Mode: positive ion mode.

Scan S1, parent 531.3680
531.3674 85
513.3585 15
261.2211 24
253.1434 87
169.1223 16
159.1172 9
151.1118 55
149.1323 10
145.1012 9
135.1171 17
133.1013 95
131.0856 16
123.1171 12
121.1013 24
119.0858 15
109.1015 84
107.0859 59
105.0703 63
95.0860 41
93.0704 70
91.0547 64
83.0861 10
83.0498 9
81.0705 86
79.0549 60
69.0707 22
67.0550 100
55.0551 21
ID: Likely formula C32H50O6 ([M+H]+, ion C32H51O6+). Collision energy 27.5.
Peaks: 531.3674 precursor; 513.3585 C32H49O5+ (loss of H2O); 261.2211 C18H29O+; 253.1434 C14H21O4+; 169.1223 C10H17O2+; 159.1172 C12H15+; 151.1118 C10H15O+; 149.1323 C11H17+; 145.1012 C11H13+; 135.1171 C10H15+; 133.1013 C10H13+; 131.0856 C10H11+; 123.1171 C9H15+; 121.1013 C9H13+; 119.0858 C9H11+; 109.1015 C8H13+; 107.0859 C8H11+; 105.0703 C8H9+; 95.0860 C7H11+; 93.0704 C7H9+; 91.0547 C7H7+; 83.0861 C6H11+; 83.0498 C5H7O+; 81.0705 C6H9+; 79.0549 C6H7+; 69.0707 C5H9+; 67.0550 C5H7+; 55.0551 C4H7+

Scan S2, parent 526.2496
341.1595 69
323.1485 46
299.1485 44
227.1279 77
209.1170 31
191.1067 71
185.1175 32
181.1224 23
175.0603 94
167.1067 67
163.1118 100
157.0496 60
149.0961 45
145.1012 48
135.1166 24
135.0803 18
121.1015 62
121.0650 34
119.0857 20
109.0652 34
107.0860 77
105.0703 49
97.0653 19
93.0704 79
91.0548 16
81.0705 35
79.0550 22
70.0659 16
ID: Likely formula C22H36O13 ([M+NH4]+, ion C22H40NO13+). Collision energy 27.5.
Peaks: 299.1485 C15H23O6+; 227.1279 C12H19O4+; 209.1170 C12H17O3+; 191.1067 C12H15O2+; 185.1175 C10H17O3+; 181.1224 C11H17O2+; 175.0603 C7H11O5+; 167.1067 C10H15O2+; 163.1118 C11H15O+; 157.0496 C7H9O4+; 149.0961 C10H13O+; 145.1012 C11H13+; 135.1166 C10H15+; 135.0803 C9H11O+; 121.1015 C9H13+; 121.0650 C8H9O+; 119.0857 C9H11+; 109.0652 C7H9O+; 107.0860 C8H11+; 105.0703 C8H9+; 97.0653 C6H9O+; 93.0704 C7H9+; 91.0548 C7H7+; 81.0705 C6H9+; 79.0550 C6H7+

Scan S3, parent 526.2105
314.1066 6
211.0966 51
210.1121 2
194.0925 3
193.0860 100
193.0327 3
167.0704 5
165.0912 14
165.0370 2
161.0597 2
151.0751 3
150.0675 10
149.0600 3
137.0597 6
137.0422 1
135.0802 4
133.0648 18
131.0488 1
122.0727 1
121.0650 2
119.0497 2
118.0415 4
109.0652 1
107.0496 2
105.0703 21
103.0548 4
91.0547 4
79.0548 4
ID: Low-mass fragments fit 165.0912 C10H13O2+, 105.0703 C8H9+. Tentative formulas, best first: C25H36NO9S+ (score 0.46, explains 94%). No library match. Collision energy 27.5.

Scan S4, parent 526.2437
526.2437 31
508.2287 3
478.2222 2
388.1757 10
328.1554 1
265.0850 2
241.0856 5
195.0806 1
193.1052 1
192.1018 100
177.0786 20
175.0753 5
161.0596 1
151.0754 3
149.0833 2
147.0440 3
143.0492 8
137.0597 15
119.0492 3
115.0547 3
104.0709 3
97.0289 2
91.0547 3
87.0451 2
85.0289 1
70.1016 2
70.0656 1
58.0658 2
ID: Best ion formula, uncertain: C29H36NO8+. Collision energy 27.5.
Peaks: 526.2437 precursor; 388.1757 C21H26NO6+ (loss of C8H10O2); 241.0856 C15H13O3+; 192.1018 C11H14NO2+; 177.0786 C10H11NO2+•; 175.0753 C11H11O2+; 143.0492 C10H7O+; 137.0597 C8H9O2+

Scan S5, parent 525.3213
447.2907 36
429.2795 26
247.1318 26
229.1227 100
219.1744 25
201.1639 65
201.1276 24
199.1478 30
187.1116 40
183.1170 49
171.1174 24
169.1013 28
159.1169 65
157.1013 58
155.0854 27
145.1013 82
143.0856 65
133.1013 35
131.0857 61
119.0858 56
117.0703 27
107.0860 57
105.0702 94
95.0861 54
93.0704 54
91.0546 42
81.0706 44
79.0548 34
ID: Best ion formula, uncertain: C32H45O6+. Collision energy 27.5.
Peaks: 447.2907 C30H39O3+ (loss of C2H6O3); 429.2795 C30H37O2+ (loss of C2H8O4); 229.1227 C15H17O2+; 219.1744 C15H23O+; 201.1639 C15H21+; 201.1276 C14H17O+; 199.1478 C15H19+; 187.1116 C13H15O+; 183.1170 C14H15+; 171.1174 C13H15+; 169.1013 C13H13+; 159.1169 C12H15+; 157.1013 C12H13+; 155.0854 C12H11+; 145.1013 C11H13+; 143.0856 C11H11+; 133.1013 C10H13+; 131.0857 C10H11+; 119.0858 C9H11+; 117.0703 C9H9+; 107.0860 C8H11+; 105.0702 C8H9+; 95.0861 C7H11+; 93.0704 C7H9+; 91.0546 C7H7+; 81.0706 C6H9+; 79.0548 C6H7+

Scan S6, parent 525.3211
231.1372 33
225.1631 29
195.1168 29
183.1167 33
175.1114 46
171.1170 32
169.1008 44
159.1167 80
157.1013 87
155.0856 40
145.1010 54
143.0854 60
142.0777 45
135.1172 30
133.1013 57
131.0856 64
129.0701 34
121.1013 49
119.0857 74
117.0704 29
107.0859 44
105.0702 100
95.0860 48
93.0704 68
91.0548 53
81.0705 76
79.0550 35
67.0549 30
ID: Best ion formula, uncertain: C32H45O6+. Collision energy 27.5.
Peaks: 225.1631 C17H21+; 195.1168 C15H15+; 183.1167 C14H15+; 175.1114 C12H15O+; 171.1170 C13H15+; 169.1008 C13H13+; 159.1167 C12H15+; 157.1013 C12H13+; 155.0856 C12H11+; 145.1010 C11H13+; 143.0854 C11H11+; 142.0777 C11H10+•; 135.1172 C10H15+; 133.1013 C10H13+; 131.0856 C10H11+; 129.0701 C10H9+; 121.1013 C9H13+; 119.0857 C9H11+; 117.0704 C9H9+; 107.0859 C8H11+; 105.0702 C8H9+; 95.0860 C7H11+; 93.0704 C7H9+; 91.0548 C7H7+; 81.0705 C6H9+; 79.0550 C6H7+; 67.0549 C5H7+

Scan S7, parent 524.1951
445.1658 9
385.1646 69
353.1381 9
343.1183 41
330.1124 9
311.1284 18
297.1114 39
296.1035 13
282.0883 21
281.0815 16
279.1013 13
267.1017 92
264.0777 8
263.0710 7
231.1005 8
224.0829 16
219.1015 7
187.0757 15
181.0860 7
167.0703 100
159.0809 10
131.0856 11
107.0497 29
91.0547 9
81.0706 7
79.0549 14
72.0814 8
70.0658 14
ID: Low-mass fragments fit 131.0856 C10H11+, 107.0497 C7H7O+, 91.0547 C7H7+. Formula: undetermined. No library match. Collision energy 27.5.

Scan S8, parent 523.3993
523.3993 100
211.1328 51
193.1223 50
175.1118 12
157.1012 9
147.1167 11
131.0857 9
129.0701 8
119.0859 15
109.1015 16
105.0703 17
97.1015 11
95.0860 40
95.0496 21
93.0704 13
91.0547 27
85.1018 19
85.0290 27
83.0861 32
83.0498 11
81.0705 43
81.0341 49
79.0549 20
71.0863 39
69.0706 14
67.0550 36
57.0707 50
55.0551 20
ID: Best ion formula, uncertain: C31H55O6+. Collision energy 27.5.
Peaks: 523.3993 precursor; 211.1328 C12H19O3+; 193.1223 C12H17O2+; 175.1118 C12H15O+; 157.1012 C12H13+; 147.1167 C11H15+; 131.0857 C10H11+; 129.0701 C10H9+; 119.0859 C9H11+; 109.1015 C8H13+; 105.0703 C8H9+; 97.1015 C7H13+; 95.0860 C7H11+; 95.0496 C6H7O+; 93.0704 C7H9+; 91.0547 C7H7+; 85.1018 C6H13+; 85.0290 C4H5O2+; 83.0861 C6H11+; 83.0498 C5H7O+; 81.0705 C6H9+; 81.0341 C5H5O+; 79.0549 C6H7+; 71.0863 C5H11+; 69.0706 C5H9+; 67.0550 C5H7+; 57.0707 C4H9+; 55.0551 C4H7+

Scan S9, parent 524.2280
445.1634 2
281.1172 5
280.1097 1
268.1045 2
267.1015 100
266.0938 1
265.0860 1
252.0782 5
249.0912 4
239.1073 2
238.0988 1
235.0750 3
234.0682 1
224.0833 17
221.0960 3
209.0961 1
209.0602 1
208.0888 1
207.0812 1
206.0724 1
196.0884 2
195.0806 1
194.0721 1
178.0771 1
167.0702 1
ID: Best ion formula, uncertain: C29H34NO8+. Collision energy 27.5.
Peaks: 281.1172 C18H17O3+; 267.1015 C17H15O3+; 224.0833 C15H12O2+•

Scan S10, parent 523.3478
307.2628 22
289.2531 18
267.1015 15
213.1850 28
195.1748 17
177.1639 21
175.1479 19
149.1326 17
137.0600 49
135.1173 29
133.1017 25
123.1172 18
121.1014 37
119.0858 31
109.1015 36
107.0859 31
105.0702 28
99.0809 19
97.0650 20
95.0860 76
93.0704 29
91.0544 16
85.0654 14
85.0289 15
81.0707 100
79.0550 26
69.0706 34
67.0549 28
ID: Low-mass fragments fit 149.1326 C11H17+, 137.0600 C8H9O2+, 135.1173 C10H15+, 133.1017 C10H13+, 123.1172 C9H15+, 121.1014 C9H13+, 119.0858 C9H11+, 109.1015 C8H13+, 107.0859 C8H11+, 105.0702 C8H9+, 99.0809 C6H11O+, 97.0650 C6H9O+, 95.0860 C7H11+, 93.0704 C7H9+, 91.0544 C7H7+, 85.0289 C4H5O2+. Formula: undetermined. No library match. Collision energy 27.5.

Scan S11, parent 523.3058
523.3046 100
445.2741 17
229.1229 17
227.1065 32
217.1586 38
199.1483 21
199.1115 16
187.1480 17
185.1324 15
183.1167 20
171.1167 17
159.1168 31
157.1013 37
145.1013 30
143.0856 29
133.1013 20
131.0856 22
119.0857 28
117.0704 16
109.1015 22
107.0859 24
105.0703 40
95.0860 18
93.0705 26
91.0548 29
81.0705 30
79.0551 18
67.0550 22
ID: Best ion formula, uncertain: C32H43O6+. Collision energy 27.5.
Peaks: 523.3046 precursor; 445.2741 C30H37O3+ (loss of C2H6O3); 229.1229 C15H17O2+; 227.1065 C15H15O2+; 217.1586 C15H21O+; 199.1483 C15H19+; 199.1115 C14H15O+; 187.1480 C14H19+; 185.1324 C14H17+; 183.1167 C14H15+; 171.1167 C13H15+; 159.1168 C12H15+; 157.1013 C12H13+; 145.1013 C11H13+; 143.0856 C11H11+; 133.1013 C10H13+; 131.0856 C10H11+; 119.0857 C9H11+; 117.0704 C9H9+; 109.1015 C8H13+; 107.0859 C8H11+; 105.0703 C8H9+; 95.0860 C7H11+; 93.0705 C7H9+; 91.0548 C7H7+; 81.0705 C6H9+; 79.0551 C6H7+; 67.0550 C5H7+

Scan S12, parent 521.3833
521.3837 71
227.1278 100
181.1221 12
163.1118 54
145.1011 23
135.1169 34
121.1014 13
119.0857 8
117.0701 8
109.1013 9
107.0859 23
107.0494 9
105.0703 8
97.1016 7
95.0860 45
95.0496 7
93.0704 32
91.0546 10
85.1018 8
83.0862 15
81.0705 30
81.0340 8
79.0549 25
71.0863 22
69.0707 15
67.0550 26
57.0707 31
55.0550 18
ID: Best ion formula, uncertain: C31H53O6+. Collision energy 27.5.
Peaks: 521.3837 precursor; 227.1278 C12H19O4+; 181.1221 C11H17O2+; 163.1118 C11H15O+; 145.1011 C11H13+; 135.1169 C10H15+; 121.1014 C9H13+; 119.0857 C9H11+; 117.0701 C9H9+; 109.1013 C8H13+; 107.0859 C8H11+; 107.0494 C7H7O+; 105.0703 C8H9+; 97.1016 C7H13+; 95.0860 C7H11+; 95.0496 C6H7O+; 93.0704 C7H9+; 91.0546 C7H7+; 85.1018 C6H13+; 83.0862 C6H11+; 81.0705 C6H9+; 81.0340 C5H5O+; 79.0549 C6H7+; 71.0863 C5H11+; 69.0707 C5H9+; 67.0550 C5H7+; 57.0707 C4H9+; 55.0550 C4H7+

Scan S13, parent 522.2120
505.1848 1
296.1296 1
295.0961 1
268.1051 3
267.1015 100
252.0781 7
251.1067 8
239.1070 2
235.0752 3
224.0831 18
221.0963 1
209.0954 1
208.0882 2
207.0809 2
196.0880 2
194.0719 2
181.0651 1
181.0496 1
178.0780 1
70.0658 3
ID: Tentative formulas, best first: C21H36N3O10S+ (score 0.33, explains 96%). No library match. Collision energy 27.5.

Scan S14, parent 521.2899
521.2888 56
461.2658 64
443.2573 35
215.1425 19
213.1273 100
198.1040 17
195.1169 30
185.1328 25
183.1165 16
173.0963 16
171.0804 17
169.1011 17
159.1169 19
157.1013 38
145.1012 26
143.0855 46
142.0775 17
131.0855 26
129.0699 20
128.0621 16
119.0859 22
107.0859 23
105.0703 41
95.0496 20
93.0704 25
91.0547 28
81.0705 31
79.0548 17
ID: Best ion formula, uncertain: C32H41O6+. Collision energy 27.5.
Peaks: 521.2888 precursor; 443.2573 C30H35O3+ (loss of C2H6O3); 215.1425 C15H19O+; 213.1273 C15H17O+; 198.1040 C14H14O+•; 195.1169 C15H15+; 185.1328 C14H17+; 183.1165 C14H15+; 173.0963 C12H13O+; 171.0804 C12H11O+; 169.1011 C13H13+; 159.1169 C12H15+; 157.1013 C12H13+; 145.1012 C11H13+; 143.0855 C11H11+; 142.0775 C11H10+•; 131.0855 C10H11+; 129.0699 C10H9+; 128.0621 C10H8+•; 119.0859 C9H11+; 107.0859 C8H11+; 105.0703 C8H9+; 95.0496 C6H7O+; 93.0704 C7H9+; 91.0547 C7H7+; 81.0705 C6H9+; 79.0548 C6H7+

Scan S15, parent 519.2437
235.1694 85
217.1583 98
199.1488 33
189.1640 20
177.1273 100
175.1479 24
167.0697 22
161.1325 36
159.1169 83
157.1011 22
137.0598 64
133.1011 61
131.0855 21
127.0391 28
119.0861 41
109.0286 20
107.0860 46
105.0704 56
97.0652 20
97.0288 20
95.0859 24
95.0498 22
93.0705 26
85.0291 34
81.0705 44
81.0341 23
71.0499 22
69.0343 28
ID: Likely formula C24H38O12 ([M+H]+, ion C24H39O12+). Collision energy 27.5.
Peaks: 235.1694 C15H23O2+; 217.1583 C15H21O+; 199.1488 C15H19+; 189.1640 C14H21+; 177.1273 C12H17O+; 175.1479 C13H19+; 167.0697 C9H11O3+; 161.1325 C12H17+; 159.1169 C12H15+; 157.1011 C12H13+; 137.0598 C8H9O2+; 133.1011 C10H13+; 131.0855 C10H11+; 127.0391 C6H7O3+; 119.0861 C9H11+; 109.0286 C6H5O2+; 107.0860 C8H11+; 105.0704 C8H9+; 97.0652 C6H9O+; 97.0288 C5H5O2+; 95.0859 C7H11+; 95.0498 C6H7O+; 93.0705 C7H9+; 85.0291 C4H5O2+; 81.0705 C6H9+; 81.0341 C5H5O+; 71.0499 C4H7O+; 69.0343 C4H5O+

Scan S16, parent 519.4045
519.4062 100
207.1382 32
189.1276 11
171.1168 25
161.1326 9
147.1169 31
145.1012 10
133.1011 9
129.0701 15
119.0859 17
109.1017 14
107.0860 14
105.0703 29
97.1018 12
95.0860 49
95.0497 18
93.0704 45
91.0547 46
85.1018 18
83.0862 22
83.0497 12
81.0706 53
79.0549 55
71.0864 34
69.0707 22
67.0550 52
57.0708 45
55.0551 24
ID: Best ion formula, uncertain: C32H55O5+. Collision energy 27.5.
Peaks: 519.4062 precursor; 207.1382 C13H19O2+; 189.1276 C13H17O+; 171.1168 C13H15+; 161.1326 C12H17+; 147.1169 C11H15+; 145.1012 C11H13+; 133.1011 C10H13+; 129.0701 C10H9+; 119.0859 C9H11+; 109.1017 C8H13+; 107.0860 C8H11+; 105.0703 C8H9+; 97.1018 C7H13+; 95.0860 C7H11+; 95.0497 C6H7O+; 93.0704 C7H9+; 91.0547 C7H7+; 85.1018 C6H13+; 83.0862 C6H11+; 83.0497 C5H7O+; 81.0706 C6H9+; 79.0549 C6H7+; 71.0864 C5H11+; 69.0707 C5H9+; 67.0550 C5H7+; 57.0708 C4H9+; 55.0551 C4H7+

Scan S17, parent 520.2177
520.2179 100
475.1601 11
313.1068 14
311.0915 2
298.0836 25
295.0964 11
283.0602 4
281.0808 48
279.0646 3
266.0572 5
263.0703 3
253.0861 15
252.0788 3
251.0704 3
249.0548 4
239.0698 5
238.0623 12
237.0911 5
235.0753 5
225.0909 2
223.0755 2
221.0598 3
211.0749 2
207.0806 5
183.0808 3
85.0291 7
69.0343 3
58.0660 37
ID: Likely formula C26H33NO10 ([M+H]+, ion C26H34NO10+). Collision energy 27.5.
Peaks: 520.2179 precursor; 475.1601 C24H27O10+ (loss of C2H7N); 313.1068 C18H17O5+; 311.0915 C18H15O5+; 298.0836 C17H14O5+•; 295.0964 C18H15O4+; 283.0602 C16H11O5+; 281.0808 C17H13O4+; 279.0646 C17H11O4+; 266.0572 C16H10O4+•; 263.0703 C17H11O3+; 253.0861 C16H13O3+; 251.0704 C16H11O3+; 249.0548 C16H9O3+; 239.0698 C15H11O3+; 238.0623 C15H10O3+•; 237.0911 C16H13O2+; 235.0753 C16H11O2+; 225.0909 C15H13O2+; 223.0755 C15H11O2+; 221.0598 C15H9O2+; 211.0749 C14H11O2+; 207.0806 C15H11O+; 183.0808 C13H11O+; 85.0291 C4H5O2+; 69.0343 C4H5O+; 58.0660 C3H8N+

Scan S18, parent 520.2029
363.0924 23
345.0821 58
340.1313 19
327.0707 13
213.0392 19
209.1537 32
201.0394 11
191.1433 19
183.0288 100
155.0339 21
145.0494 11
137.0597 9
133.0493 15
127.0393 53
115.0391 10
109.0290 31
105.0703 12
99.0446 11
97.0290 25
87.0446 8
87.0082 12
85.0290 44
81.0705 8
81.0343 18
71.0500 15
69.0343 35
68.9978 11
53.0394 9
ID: Best ion formula, uncertain: C22H34NO13+. Collision energy 27.5.
Peaks: 363.0924 C14H19O11+ (loss of C8H15NO2); 345.0821 C14H17O10+ (loss of C8H17NO3); 340.1313 C20H20O5+•; 327.0707 C14H15O9+ (loss of C8H19NO4); 213.0392 C9H9O6+; 209.1537 C13H21O2+; 201.0394 C8H9O6+; 191.1433 C13H19O+; 183.0288 C8H7O5+; 155.0339 C7H7O4+; 145.0494 C6H9O4+; 137.0597 C8H9O2+; 133.0493 C5H9O4+; 127.0393 C6H7O3+; 115.0391 C5H7O3+; 109.0290 C6H5O2+; 105.0703 C8H9+; 99.0446 C5H7O2+; 97.0290 C5H5O2+; 87.0446 C4H7O2+; 87.0082 C3H3O3+; 85.0290 C4H5O2+; 81.0705 C6H9+; 81.0343 C5H5O+; 71.0500 C4H7O+; 69.0343 C4H5O+; 68.9978 C3HO2+; 53.0394 C4H5+

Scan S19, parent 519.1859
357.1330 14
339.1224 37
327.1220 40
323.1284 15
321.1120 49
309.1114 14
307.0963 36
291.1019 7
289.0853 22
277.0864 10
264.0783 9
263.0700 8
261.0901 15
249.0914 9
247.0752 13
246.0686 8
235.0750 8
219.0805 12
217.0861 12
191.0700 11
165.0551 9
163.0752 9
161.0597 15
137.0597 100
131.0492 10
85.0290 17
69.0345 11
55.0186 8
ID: [M+H]+ of C26H30O11; a weak lead is COc1cc(C2Oc3c(OC)cc(C=CC=O)cc3C2COC2OC(CO)C(O)C(O)C2O)ccc1O or something close to it. Collision energy 27.5.
Peaks: 357.1330 C20H21O6+ (loss of C6H10O5); 339.1224 C20H19O5+ (loss of C6H12O6); 323.1284 C20H19O4+ (loss of C6H12O7); 321.1120 C20H17O4+ (loss of C6H14O7); 307.0963 C19H15O4+; 291.1019 C19H15O3+; 277.0864 C18H13O3+; 263.0700 C17H11O3+; 249.0914 C17H13O2+; 247.0752 C17H11O2+; 235.0750 C16H11O2+; 219.0805 C16H11O+; 217.0861 C13H13O3+; 191.0700 C11H11O3+; 165.0551 C9H9O3+; 163.0752 C10H11O2+; 161.0597 C10H9O2+; 137.0597 C8H9O2+; 131.0492 C9H7O+; 85.0290 C4H5O2+; 69.0345 C4H5O+; 55.0186 C3H3O+
Chance of each structure for C26H30O11 [M+H]+: COc1cc(C2Oc3c(OC)cc(C=CC=O)cc3C2COC2OC(CO)C(O)C(O)C2O)ccc1O: 0.20; other: 0.80

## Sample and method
Study organism: Liriodendron chinense
Mass spectrometer: Q Exactive
Data set: Reference metabolome of Liriodendron chinense, several tissues, redundant spectra removed
